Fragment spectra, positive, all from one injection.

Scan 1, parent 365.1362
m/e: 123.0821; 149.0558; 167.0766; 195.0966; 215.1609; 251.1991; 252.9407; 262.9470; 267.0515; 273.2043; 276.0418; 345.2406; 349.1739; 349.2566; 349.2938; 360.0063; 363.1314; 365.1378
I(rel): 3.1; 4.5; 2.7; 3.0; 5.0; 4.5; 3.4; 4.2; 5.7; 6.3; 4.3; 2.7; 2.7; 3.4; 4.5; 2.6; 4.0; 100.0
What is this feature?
Tentative composition C20H22NaO5+. Another ion of the same compound would help confirm this. Observed at 6.7 min.

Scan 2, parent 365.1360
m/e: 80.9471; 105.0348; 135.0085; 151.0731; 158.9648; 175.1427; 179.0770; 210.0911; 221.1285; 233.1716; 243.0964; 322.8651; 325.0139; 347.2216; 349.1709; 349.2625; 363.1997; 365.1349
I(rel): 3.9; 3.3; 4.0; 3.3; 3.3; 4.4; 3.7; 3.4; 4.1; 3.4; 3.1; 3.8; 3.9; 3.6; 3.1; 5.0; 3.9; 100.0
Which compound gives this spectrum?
Tentative composition C20H22NaO5+. Observed at 6.9 min.

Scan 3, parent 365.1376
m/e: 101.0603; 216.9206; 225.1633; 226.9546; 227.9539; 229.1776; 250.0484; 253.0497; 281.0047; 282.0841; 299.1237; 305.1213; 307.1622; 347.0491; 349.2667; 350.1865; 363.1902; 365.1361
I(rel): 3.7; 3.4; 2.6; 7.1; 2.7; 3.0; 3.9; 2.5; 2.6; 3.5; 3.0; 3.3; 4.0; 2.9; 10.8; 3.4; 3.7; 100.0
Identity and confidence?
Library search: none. No confident formula. Fragments with one fitting formula: 101.0603 C5H9O2+. Observed at 7.0 min.

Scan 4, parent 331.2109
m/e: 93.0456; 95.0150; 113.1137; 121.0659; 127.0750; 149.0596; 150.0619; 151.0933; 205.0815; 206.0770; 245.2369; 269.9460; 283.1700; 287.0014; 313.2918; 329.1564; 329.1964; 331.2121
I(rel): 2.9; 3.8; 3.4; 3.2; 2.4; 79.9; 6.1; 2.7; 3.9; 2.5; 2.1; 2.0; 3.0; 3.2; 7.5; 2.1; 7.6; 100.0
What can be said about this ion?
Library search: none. Candidate ion formulas, none certain: C17H31O6+ (score 0.82, explains 42%). The first would be C17H30O6 as [M+H]+. If C17H31O6+: fragments: 149.0596 C9H9O2+, 121.0659 C8H9O+. Observed at 7.3 min.

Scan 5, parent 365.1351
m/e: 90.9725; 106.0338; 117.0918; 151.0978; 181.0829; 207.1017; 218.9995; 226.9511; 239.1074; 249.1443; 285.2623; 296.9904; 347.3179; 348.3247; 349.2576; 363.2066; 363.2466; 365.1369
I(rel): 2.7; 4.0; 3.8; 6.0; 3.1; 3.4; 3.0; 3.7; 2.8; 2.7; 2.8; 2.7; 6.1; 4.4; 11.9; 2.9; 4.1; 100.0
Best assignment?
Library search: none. No confident formula. Fragments with one fitting formula: 117.0918 C6H13O2+. Observed at 7.6 min.

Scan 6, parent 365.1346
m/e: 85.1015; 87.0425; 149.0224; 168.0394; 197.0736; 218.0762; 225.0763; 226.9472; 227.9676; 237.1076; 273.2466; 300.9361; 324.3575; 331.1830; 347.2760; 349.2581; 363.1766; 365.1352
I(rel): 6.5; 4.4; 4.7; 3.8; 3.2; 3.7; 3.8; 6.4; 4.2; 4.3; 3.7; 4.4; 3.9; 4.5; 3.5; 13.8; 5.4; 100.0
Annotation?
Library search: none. No confident formula. Fragments with one fitting formula: 168.0394 C6H6N3O3+, 85.1015 C6H13+. Observed at 7.8 min.

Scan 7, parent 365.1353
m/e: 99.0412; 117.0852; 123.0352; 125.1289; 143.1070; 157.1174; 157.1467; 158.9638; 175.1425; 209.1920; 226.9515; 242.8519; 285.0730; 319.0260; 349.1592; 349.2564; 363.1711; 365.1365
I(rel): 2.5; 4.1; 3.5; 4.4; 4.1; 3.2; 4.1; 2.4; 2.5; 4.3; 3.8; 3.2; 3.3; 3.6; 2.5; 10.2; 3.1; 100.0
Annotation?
Tentative composition C20H22NaO5+. The call may need more than this one scan. Observed at 8.0 min.

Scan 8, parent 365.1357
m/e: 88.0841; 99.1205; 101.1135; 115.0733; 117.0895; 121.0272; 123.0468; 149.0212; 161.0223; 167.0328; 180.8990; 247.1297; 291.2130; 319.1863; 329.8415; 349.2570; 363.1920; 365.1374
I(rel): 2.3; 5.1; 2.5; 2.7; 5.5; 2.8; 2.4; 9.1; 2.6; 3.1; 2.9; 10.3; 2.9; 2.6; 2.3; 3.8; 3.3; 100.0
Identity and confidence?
Tentative composition C20H22NaO5+. Observed at 8.1 min.

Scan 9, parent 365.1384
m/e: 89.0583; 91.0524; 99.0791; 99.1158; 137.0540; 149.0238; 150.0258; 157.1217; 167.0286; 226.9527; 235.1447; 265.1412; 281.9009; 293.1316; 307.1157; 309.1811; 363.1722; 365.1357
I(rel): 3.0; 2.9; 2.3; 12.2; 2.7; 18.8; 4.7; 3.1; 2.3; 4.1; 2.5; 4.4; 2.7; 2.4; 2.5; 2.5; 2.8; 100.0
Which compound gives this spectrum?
Tentative composition C22H21O5+. Observed at 8.1 min.

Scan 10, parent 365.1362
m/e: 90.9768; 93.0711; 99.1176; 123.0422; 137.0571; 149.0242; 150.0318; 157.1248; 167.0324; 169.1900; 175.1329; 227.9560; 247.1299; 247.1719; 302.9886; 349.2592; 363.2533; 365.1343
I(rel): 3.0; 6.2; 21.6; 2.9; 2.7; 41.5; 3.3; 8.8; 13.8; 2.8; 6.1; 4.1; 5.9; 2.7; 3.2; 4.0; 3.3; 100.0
ion: -; -; C7H15+; C5H8NaO2+; C6H10NaO2+; C8H5O3+; -; -; -; -; -; -; -; -; -; -; -; C20H22NaO5+ (precursor)
What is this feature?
Tentative composition C20H22NaO5+. (p = 0.53). Observed at 8.2 min.

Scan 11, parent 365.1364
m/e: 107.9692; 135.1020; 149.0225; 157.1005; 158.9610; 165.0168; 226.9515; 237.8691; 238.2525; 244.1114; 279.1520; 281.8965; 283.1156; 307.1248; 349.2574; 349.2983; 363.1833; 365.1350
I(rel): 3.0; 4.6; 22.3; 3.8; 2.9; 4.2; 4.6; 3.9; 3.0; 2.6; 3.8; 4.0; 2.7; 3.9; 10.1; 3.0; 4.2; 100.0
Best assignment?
Tentative composition C20H22NaO5+. Observed at 8.4 min.

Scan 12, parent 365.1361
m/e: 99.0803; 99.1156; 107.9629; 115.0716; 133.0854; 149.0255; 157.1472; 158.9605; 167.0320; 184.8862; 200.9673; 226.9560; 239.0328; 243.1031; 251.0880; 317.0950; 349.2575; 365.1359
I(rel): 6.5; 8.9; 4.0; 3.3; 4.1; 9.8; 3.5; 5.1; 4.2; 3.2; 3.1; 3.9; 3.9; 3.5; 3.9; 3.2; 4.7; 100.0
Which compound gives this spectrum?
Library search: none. No confident formula. Fragments with one fitting formula: 99.1156 C7H15+. Observed at 8.4 min.

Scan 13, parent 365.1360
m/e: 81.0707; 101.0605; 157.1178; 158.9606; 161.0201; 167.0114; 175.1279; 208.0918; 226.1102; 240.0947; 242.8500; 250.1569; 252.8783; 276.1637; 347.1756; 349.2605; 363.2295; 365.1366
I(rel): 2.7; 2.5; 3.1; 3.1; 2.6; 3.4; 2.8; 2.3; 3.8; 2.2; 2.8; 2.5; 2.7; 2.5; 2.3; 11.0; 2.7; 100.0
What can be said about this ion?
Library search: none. No confident formula. Fragments with one fitting formula: 101.0605 C5H9O2+, 81.0707 C6H9+. Observed at 8.5 min.

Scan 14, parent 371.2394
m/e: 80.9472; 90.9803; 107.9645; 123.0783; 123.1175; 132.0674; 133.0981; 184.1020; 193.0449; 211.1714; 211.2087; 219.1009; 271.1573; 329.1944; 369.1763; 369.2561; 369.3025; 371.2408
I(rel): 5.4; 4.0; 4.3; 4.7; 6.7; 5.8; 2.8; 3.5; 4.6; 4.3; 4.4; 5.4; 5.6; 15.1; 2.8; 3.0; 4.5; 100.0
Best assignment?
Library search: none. No confident formula. Mass differences fit C3H6 to 329.1944. Fragments with one fitting formula: 123.1175 C9H15+. Observed at 8.6 min.

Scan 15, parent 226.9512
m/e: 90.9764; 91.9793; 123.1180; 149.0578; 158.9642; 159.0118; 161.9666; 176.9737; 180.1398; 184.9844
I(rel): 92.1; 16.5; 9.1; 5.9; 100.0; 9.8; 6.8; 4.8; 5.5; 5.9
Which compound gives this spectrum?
Reads as inorganic or metal-containing ion. (p = 0.80). Observed at 9.7 min.

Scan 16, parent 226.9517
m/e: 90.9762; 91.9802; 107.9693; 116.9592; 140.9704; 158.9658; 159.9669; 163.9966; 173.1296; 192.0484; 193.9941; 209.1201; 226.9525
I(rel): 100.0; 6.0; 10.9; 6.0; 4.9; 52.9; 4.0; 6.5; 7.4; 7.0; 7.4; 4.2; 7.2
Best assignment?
Reads as inorganic or metal-containing ion. (p = 0.80). Observed at 9.8 min.

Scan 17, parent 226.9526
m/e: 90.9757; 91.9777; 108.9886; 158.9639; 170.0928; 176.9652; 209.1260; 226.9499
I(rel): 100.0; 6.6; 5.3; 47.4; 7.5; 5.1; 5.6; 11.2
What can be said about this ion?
Likely salt cluster ion: C3HO4F3Na3+. (p = 0.97). Observed at 9.9 min.

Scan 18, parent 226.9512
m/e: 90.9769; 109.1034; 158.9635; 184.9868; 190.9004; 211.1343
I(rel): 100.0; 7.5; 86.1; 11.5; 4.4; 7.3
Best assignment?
Reads as inorganic or metal-containing ion. (p = 0.80). Observed at 9.9 min.

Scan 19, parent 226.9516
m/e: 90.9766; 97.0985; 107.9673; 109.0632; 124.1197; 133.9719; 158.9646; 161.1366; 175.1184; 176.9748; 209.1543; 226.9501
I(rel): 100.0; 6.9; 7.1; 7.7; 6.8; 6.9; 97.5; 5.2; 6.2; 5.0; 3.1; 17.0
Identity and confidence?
Likely salt cluster ion: C3HO4F3Na3+. A better scan would help confirm this. (p = 0.95). Observed at 9.9 min.

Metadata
MS platform: maXis
Preparation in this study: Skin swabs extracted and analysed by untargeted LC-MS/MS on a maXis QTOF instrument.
Run details: run type: pooled QC
Study: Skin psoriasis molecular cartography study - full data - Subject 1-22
Keywords: Skin, Psoriasis
